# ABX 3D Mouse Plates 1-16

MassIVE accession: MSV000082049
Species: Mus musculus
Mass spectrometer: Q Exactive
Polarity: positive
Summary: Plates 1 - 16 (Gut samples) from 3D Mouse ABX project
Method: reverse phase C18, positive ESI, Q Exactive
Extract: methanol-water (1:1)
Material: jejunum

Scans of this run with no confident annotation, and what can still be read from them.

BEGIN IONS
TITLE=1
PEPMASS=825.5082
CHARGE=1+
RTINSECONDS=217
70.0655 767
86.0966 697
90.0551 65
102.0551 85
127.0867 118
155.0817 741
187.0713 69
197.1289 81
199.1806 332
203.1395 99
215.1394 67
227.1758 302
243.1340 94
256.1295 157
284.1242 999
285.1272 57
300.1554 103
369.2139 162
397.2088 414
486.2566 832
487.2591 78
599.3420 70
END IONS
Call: Best ion formula, uncertain: C39H69N8O11+.
Assigned peaks: 70.0655 = C4H8N+ | 86.0966 = C5H12N+ | 90.0551 = C3H8NO2+ | 102.0551 = C4H8NO2+ | 127.0867 = C6H11N2O+ | 155.0817 = C7H11N2O2+ | 187.0713 = C7H11N2O4+ | 197.1289 = C10H17N2O2+ | 199.1806 = C11H23N2O+ | 203.1395 = C9H19N2O3+ | 215.1394 = C10H19N2O3+ | 227.1758 = C12H23N2O2+ | 243.1340 = C11H19N2O4+ | 256.1295 = C11H18N3O4+ | 284.1242 = C12H18N3O5+ | 300.1554 = C13H22N3O5+ | 486.2566 = C21H36N5O8+

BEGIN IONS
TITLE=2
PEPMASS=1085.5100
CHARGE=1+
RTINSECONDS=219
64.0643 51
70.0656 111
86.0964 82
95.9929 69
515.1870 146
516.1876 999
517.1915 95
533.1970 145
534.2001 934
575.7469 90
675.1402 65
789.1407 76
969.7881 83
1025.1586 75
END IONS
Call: Small ions: 86.0964 C5H12N+, 70.0656 C4H8N+.

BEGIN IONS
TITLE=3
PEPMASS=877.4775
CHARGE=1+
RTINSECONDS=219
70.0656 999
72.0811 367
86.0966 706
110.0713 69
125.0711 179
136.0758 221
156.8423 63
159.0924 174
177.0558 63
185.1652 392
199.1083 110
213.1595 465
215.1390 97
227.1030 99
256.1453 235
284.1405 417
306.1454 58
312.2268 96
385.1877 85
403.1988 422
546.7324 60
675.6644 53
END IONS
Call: Tentatively Spinorphin, CC(C)CC(N)C(=O)NC(C(=O)NC(C(=O)NC(Cc1ccc(O)cc1)C(=O)N1CCCC1C(=O)NC(Cc1c[nH]c2ccccc12)C(=O)NC(C(=O)O)C(C)O)C(C)C)C(C)C or a related isomer (C45H64N8O10, [M+H]+).
Chance of each structure for C45H64N8O10 [M+H]+: Spinorphin, CC(C)CC(N)C(=O)NC(C(=O)NC(C(=O)NC(Cc1ccc(O)cc1)C(=O)N1CCCC1C(=O)NC(Cc1c[nH]c2ccccc12)C(=O)NC(C(=O)O)C(C)O)C(C)C)C(C)C (70%) | not listed (30%)
Assigned peaks: 70.0656 = C4H8N+ | 72.0811 = C4H10N+ | 86.0966 = C5H12N+ | 110.0713 = C5H8N3+ | 125.0711 = C6H9N2O+ | 136.0758 = C8H10NO+ | 159.0924 = C10H11N2+ | 177.0558 = C10H9O3+ | 185.1652 = C10H21N2O+ | 199.1083 = C9H15N2O3+ | 213.1595 = C11H21N2O2+ | 215.1390 = C10H19N2O3+ | 227.1030 = C10H15N2O4+ | 256.1453 = C15H18N3O+ | 284.1405 = C16H18N3O2+

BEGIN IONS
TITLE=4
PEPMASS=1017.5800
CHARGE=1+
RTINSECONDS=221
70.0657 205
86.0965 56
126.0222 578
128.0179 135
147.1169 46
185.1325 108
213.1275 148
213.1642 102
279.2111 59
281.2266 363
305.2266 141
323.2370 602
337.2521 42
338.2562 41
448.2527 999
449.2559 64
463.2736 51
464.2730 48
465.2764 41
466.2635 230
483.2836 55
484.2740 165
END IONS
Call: Small ions: 86.0965 C5H12N+, 70.0657 C4H8N+.

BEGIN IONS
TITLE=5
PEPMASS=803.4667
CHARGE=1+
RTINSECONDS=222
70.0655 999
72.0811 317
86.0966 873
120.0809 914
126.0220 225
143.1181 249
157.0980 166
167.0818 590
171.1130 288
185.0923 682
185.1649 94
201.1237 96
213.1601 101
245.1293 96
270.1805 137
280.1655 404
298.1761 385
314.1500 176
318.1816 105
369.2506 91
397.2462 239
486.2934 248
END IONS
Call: Best ion formula, uncertain: C39H63N8O10+.
Assigned peaks: 70.0655 = C4H8N+ | 72.0811 = C4H10N+ | 86.0966 = C5H12N+ | 120.0809 = C8H10N+ | 143.1181 = C7H15N2O+ | 157.0980 = C7H13N2O2+ | 167.0818 = C8H11N2O2+ | 171.1130 = C8H15N2O2+ | 185.0923 = C8H13N2O3+ | 185.1649 = C10H21N2O+ | 201.1237 = C9H17N2O3+ | 213.1601 = C11H21N2O2+ | 245.1293 = C14H17N2O2+ | 280.1655 = C14H22N3O3+ | 298.1761 = C14H24N3O4+ | 314.1500 = C17H20N3O3+ | 318.1816 = C17H24N3O3+ | 486.2934 = C22H40N5O7+

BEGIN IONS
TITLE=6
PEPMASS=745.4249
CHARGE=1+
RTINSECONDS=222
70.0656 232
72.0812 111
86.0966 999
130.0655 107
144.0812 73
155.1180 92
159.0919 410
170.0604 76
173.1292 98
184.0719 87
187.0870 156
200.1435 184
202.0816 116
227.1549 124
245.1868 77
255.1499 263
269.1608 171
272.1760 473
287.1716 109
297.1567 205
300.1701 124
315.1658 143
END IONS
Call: Best ion formula, uncertain: C36H57N8O9+.
Assigned peaks: 70.0656 = C4H8N+ | 72.0812 = C4H10N+ | 86.0966 = C5H12N+ | 130.0655 = C9H8N+ | 144.0812 = C10H10N+ | 155.1180 = C8H15N2O+ | 159.0919 = C10H11N2+ | 170.0604 = C11H8NO+ | 173.1292 = C8H17N2O2+ | 184.0719 = C7H10N3O3+ | 187.0870 = C11H11N2O+ | 200.1435 = C14H18N+ | 227.1549 = C15H19N2+ | 245.1868 = C12H25N2O3+ | 255.1499 = C16H19N2O+ | 272.1760 = C16H22N3O+ | 287.1716 = C12H23N4O4+

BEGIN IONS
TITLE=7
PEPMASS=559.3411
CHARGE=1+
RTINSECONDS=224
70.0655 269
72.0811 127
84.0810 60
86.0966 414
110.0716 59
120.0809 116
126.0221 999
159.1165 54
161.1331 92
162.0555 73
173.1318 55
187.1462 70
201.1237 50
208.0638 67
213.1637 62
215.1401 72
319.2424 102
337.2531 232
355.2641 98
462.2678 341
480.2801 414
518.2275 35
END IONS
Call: Best ion formula, uncertain: C28H51N2O7S+.
Chance of each structure for C28H47NO7S [M+NH4]+: CC(CCC(=O)NCCS(=O)(=O)O)C1CCC2C3C(=O)CC4CC(OCCO)CCC4(C)C3CCC12C (in silico) (11%) | not listed (89%)
Assigned peaks: 70.0655 = C4H8N+ | 72.0811 = C4H10N+ | 84.0810 = C5H10N+ | 86.0966 = C5H12N+ | 120.0809 = C8H10N+ | 126.0221 = C2H8NO3S+ | 159.1165 = C12H15+ | 161.1331 = C12H17+ | 162.0555 = C9H8NO2+ | 173.1318 = C13H17+ | 201.1237 = C9H17N2O3+ | 208.0638 = C7H14NO4S+ | 213.1637 = C16H21+ | 215.1401 = C10H19N2O3+ | 319.2424 = C16H35N2O2S+ | 337.2531 = C16H37N2O3S+ | 462.2678 = C26H40NO4S+ (loss of C2H11NO3) | 480.2801 = C26H42NO5S+ (loss of C2H9NO2)

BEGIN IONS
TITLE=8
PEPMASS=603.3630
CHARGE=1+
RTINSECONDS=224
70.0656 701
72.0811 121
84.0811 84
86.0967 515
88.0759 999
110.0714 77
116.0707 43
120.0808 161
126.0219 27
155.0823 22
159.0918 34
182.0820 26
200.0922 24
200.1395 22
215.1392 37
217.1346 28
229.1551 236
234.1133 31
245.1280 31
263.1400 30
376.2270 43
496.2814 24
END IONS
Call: Small ions: 120.0808 C8H10N+, 110.0714 C5H8N3+, 88.0759 C4H10NO+, 86.0967 C5H12N+, 84.0811 C5H10N+, 72.0811 C4H10N+, 70.0656 C4H8N+. Ranked ion formulas (unconfirmed): C33H51N2O8+ 0.13.
